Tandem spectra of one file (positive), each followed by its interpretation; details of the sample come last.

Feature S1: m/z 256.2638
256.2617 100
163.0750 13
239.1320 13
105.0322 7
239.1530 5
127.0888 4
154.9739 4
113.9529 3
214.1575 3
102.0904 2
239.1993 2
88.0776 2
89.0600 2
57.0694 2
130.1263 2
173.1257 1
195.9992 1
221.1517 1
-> Ion formula probably C16H34NO+. This spectrum alone may not be enough to confirm it. tR 2.4 min.

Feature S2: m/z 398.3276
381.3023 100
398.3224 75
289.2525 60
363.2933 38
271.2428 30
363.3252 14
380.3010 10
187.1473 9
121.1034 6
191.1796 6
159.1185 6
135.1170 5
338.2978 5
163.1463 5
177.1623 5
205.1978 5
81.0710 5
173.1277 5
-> Precursor loses NH3 to 381.3023. Fragments with one fitting formula: 135.1170 C10H15+. Formula: undetermined. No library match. tR 2.5 min.

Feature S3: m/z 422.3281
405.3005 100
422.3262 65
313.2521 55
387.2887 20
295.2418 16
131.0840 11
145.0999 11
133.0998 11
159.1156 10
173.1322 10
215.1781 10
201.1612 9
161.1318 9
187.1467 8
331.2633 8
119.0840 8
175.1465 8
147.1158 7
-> Precursor loses NH3 to 405.3005. Fragments: 405.3005 C25H41O4+, 387.2887 C25H39O3+, 313.2521 C22H33O+. Ion C25H44NO4+, likely [M+NH4]+ of C25H40O4; structure open. Class: Glycerolipids. tR 2.3 min.

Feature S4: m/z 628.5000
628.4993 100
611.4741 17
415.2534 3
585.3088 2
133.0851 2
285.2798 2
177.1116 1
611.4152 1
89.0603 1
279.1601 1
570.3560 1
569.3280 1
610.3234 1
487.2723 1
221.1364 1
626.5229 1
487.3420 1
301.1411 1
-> Precursor loses NH3 to 611.4741. Ion C32H70NO10+, likely [M+NH4]+ of C32H66O10; structure open. This scan alone may not settle the call. tR 2.4 min.
Ranked candidates for C32H66O10 [M+NH4]+: CCCCCCCCCCCCCCOCCOCCOCCOCCOCCOCCOCCOCCOCCO: 29%; none of these: 71%

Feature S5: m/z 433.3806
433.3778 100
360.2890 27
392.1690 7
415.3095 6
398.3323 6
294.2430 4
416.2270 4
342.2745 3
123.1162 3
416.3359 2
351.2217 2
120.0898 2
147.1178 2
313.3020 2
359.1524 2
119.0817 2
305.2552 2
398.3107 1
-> Ion formula probably C27H49N2O2+. This scan alone may not settle the call. tR 2.3 min.

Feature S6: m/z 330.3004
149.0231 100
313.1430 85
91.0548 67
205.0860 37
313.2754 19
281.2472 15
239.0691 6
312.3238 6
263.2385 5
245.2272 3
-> Peaks explained: 313.2754 C19H37O3+, 281.2472 C18H33O2+, 263.2385 C18H31O+, 91.0548 C7H7+. Composition C19H40NO3+; not identified further. tR 2.6 min.

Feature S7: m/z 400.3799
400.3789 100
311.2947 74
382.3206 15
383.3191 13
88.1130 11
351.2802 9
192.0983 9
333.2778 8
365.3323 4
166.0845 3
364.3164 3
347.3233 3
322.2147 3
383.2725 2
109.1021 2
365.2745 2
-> Assigned ions: 311.2947 C20H39O2+, 88.1130 C5H14N+. Ion formula probably C24H50NO3+. tR 2.5 min.
Ranked candidates: 2-hydroxyethyl-dimethyl-(2-octadecanoyloxyethyl)azanium, CCCCCCCCCCCCCCCCCC(=O)OCC[N+](C)(C)CCO as [M]+: 10%; 23-oxotetracosanoic acid, CC(=O)CCCCCCCCCCCCCCCCCCCCCC(=O)O as [M+NH4]+: 4%; none of these: 86%

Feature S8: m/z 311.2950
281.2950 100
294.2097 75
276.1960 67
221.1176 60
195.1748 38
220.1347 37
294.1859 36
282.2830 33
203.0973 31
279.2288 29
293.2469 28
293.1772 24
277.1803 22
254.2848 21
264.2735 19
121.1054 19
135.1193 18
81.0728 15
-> Ion formula probably C20H39O2+. tR 2.4 min.

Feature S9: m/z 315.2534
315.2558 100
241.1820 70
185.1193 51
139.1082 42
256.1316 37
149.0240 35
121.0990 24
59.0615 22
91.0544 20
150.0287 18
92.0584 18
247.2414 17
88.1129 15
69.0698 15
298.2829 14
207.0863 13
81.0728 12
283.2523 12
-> Fragments with one fitting formula: 91.0544 C7H7+, 88.1129 C5H14N+, 69.0698 C5H9+. Formula: undetermined. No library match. tR 2.4 min.

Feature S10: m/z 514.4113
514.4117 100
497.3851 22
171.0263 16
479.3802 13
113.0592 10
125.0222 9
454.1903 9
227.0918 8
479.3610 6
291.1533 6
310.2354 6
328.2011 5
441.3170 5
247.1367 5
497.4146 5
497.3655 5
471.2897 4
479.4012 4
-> Precursor loses NH3 to 497.3851. Ion formula probably C29H56NO6+. This scan alone may not settle the call. tR 2.3 min.

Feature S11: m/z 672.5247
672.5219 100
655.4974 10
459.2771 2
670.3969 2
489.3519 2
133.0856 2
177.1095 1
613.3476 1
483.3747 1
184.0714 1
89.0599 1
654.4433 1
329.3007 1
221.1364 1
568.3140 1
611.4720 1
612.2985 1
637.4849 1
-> Precursor loses NH3 to 655.4974. Ion C34H74NO11+, likely [M+NH4]+ of C34H70O11; structure open. Class: Organooxygen compounds. This scan alone may not settle the call. tR 2.4 min.
Ranked candidates for C34H70O11 [M+NH4]+: CCCCCCCCCCCCCCOCCOCCOCCOCCOCCOCCOCCOCCOCCOCCO: 44%; none of these: 56%

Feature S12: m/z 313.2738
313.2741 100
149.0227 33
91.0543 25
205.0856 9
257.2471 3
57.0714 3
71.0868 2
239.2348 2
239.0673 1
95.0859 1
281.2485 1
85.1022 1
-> Assigned ions: 257.2471 C16H33O2+, 91.0543 C7H7+. Composition C19H37O3+; not identified further. tR 2.6 min.

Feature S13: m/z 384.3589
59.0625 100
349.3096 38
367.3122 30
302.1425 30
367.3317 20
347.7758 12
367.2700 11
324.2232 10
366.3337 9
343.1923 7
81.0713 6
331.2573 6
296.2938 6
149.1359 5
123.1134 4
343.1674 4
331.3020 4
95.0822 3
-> Precursor loses NH3 to 367.3317. Ion formula probably C22H46N3O2+. This scan alone may not settle the call. tR 2.5 min.

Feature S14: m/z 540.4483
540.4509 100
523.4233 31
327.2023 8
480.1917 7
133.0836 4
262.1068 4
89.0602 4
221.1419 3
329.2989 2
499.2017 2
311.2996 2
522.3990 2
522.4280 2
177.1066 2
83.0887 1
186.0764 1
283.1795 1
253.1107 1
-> Precursor loses NH3 to 523.4233. Ion formula probably C28H62NO8+. This scan alone may not settle the call. tR 2.6 min.
Ranked candidates for C28H58O8 [M+NH4]+: CCCCCCCCCCCCCCOCCOCCOCCOCCOCCOCCOCCO: 38%; none of these: 62%

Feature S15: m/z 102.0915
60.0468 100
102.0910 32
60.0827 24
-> Ion formula probably C5H12NO+. tR 2.5 min.

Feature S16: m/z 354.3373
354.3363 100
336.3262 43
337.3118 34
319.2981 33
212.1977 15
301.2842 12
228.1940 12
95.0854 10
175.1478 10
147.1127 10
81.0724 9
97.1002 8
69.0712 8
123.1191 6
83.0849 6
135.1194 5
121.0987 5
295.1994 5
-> Precursor loses NH3 to 337.3118, H2O to 336.3262. Composition C22H44NO2+; not identified further. This scan alone may not settle the call. tR 2.5 min.
Ranked candidates for C22H43NO2 [M+H]+: 22-aminodocos-13-enoic acid, NCCCCCCCCC=CCCCCCCCCCCCC(=O)O: 14%; none of these: 86%

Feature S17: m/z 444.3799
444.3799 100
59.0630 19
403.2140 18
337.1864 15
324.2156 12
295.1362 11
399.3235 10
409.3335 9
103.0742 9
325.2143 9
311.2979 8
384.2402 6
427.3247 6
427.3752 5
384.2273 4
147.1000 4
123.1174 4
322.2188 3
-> Precursor loses C2H7N to 399.3235. Fragments with one fitting formula: 123.1174 C9H15+. Formula: undetermined. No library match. tR 2.5 min.

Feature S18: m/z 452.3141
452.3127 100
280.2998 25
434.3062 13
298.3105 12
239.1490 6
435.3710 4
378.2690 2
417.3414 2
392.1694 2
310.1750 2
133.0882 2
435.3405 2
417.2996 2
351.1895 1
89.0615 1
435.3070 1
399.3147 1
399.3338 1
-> Probably LPE O-17:1, C22H46NO6P, as [M+H]+. This scan alone may not settle the call. tR 2.3 min.

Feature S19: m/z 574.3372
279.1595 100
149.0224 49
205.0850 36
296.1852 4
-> [2M+NH4]+ of C16H22O4; a weak lead is Dibutyl phthalate, CCCCOC(=O)c1ccccc1C(=O)OCCCC or something close to it. This ion alone may not settle the call. tR 2.4 min.

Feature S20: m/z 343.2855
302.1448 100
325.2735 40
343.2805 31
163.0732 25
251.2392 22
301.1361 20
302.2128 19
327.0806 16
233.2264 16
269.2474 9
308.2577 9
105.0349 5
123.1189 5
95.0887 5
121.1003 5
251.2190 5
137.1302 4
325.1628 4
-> Precursor loses H2O to 325.2735. Main product ions: 325.2735 C20H37O3+, 269.2474 C17H33O2+, 233.2264 C17H29+. Ion formula probably C20H39O4+. tR 2.3 min.

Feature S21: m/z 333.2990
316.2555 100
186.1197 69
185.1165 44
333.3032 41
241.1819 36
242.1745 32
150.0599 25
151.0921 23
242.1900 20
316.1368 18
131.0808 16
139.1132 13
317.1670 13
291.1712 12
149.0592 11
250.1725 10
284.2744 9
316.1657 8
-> Ion formula probably C19H41O4+. This spectrum alone may not be enough to confirm it. Some main peaks are unassigned, so the spectrum may be mixed. tR 2.4 min.

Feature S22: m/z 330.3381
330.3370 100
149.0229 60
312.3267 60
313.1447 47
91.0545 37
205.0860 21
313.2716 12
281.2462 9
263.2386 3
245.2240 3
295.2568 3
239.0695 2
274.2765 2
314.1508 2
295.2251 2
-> Precursor loses H2O to 312.3267. Ion formula probably C20H44NO2+. tR 2.3 min.

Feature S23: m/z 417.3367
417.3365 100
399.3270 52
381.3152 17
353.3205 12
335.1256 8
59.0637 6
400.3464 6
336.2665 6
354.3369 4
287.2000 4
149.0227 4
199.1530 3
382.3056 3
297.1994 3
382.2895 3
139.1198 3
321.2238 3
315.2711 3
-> Precursor loses H2O to 399.3270, 2 H2O to 381.3152, CH2O2 + H2O to 353.3205. Fragment formulas: 399.3270 C27H43O2+, 381.3152 C27H41O+. Ion C27H45O3+, likely [M+H]+ of C27H44O3; structure open. tR 2.4 min.

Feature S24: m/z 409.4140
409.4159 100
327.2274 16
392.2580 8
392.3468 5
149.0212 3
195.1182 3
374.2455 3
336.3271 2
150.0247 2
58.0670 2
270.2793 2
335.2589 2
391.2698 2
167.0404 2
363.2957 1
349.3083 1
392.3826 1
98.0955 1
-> Fragments with one fitting formula: 98.0955 C6H12N+. Formula: undetermined. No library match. tR 2.4 min.

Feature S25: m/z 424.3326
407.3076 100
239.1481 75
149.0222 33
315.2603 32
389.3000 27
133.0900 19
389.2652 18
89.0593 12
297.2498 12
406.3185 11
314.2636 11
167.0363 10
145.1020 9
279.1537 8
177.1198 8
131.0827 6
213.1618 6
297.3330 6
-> Precursor loses NH3 to 407.3076. Fragments with one fitting formula: 145.1020 C11H13+, 89.0593 C4H9O2+. Formula: undetermined. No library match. tR 2.3 min.

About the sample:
Source: Mus musculus
Run details: genotype: RAGE knockout; material: macrophages; treatment: adipocyte conditioned medium, BSA; method: QTOF positive mode
Study: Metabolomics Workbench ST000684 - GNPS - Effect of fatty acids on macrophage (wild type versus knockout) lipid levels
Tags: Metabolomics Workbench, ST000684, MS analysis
